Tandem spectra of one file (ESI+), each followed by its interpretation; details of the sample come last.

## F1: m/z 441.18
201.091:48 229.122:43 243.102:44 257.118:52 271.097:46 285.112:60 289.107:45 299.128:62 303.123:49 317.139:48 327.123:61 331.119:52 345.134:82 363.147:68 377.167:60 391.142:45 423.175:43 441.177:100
Likely calcium adduct ion: CaC17H36NO7Cl+. Eluted at 305 s.

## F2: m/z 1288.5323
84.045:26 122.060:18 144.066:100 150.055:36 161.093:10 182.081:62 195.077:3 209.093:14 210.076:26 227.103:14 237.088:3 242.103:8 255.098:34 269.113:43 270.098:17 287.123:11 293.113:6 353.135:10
Fragments with one fitting formula: 144.066 C6H10NO3+, 122.060 C7H8NO+, 84.045 C4H6NO+. Eluted at 335 s.

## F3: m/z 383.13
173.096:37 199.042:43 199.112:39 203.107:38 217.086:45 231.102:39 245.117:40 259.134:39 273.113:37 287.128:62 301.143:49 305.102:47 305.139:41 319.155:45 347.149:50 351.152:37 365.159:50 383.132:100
Likely calcium adduct ion: CaC18H28O4Cl+. Eluted at 323 s.

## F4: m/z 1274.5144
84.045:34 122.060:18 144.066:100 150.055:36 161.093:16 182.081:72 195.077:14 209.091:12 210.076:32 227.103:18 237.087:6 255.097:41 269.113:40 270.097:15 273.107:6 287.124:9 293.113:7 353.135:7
Fragments with one fitting formula: 161.093 C6H13N2O3+, 144.066 C6H10NO3+, 122.060 C7H8NO+, 84.045 C4H6NO+. Eluted at 313 s.

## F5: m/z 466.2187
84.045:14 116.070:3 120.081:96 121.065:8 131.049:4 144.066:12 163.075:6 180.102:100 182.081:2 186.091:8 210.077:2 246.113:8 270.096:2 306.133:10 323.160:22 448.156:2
Fragments with one fitting formula: 144.066 C6H10NO3+, 121.065 C8H9O+, 120.081 C8H10N+, 84.045 C4H6NO+. Eluted at 310 s.

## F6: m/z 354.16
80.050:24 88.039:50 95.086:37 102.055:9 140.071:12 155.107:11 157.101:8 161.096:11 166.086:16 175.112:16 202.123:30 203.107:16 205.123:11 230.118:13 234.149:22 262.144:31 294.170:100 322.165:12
Fragments with one fitting formula: 155.107 C9H15O2+, 140.071 C7H10NO2+, 102.055 C4H8NO2+, 95.086 C7H11+, 88.039 C3H6NO2+, 80.050 C5H6N+. Eluted at 341 s.

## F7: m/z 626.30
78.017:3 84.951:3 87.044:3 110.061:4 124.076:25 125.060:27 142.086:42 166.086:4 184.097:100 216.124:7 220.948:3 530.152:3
Fragments with one fitting formula: 142.086 C7H12NO2+, 125.060 C7H9O2+. Eluted at 304 s.

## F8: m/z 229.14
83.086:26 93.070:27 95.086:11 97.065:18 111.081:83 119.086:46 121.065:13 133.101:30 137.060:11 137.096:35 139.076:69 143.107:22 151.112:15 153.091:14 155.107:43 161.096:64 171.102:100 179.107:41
Unassigned. Eluted at 375 s.

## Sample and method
Source given for the study: environmental samples
MS platform: Q Exactive
Method: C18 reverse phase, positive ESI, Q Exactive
Latitude and longitude as deposited: 34.85 N, 121.44 W
Material: seawater dissolved organic matter
Extract: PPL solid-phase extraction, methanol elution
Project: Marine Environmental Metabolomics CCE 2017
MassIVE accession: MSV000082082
